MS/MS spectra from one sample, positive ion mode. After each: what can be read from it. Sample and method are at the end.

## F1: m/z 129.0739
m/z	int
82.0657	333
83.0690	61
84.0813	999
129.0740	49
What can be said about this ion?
Tentative composition C6H10NO2+. What was isolated is the M+1 isotope of that ion. Estimated probability 0.85. The spectrum may be mixed. Observed at 15.6 min. Energy setting: 35.

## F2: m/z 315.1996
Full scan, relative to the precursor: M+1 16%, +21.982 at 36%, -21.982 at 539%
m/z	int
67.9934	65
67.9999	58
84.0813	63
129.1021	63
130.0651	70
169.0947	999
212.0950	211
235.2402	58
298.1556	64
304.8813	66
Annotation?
Tentative composition C12H28N4NaO4+. Estimated probability 0.71. Observed at 15.7 min. Energy setting: 35.
Assigned peaks: 84.0813 C5H10N+ | 129.1021 C6H13N2O+ | 130.0651 C9H8N+ | 169.0947 C6H14N2NaO2+

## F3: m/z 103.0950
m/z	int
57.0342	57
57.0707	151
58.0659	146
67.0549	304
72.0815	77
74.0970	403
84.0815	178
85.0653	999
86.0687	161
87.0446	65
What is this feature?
Ion formula C5H12NO+; adduct and structure open. What was isolated is the M+1 isotope of that ion. Estimated probability 0.92. The spectrum may be mixed. Observed at 15.7 min. Energy setting: 35.

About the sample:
Source: Bacteroides fragilis
MS platform: Thermo Q-Exactive HF
Run details: material: microbial cells; time: 24 h; treatment: 13C-labelled inulin tracer; strain: ATCC 25285; method: HILIC-HRMS; sample source: Bacteroides fragilis cells
Title: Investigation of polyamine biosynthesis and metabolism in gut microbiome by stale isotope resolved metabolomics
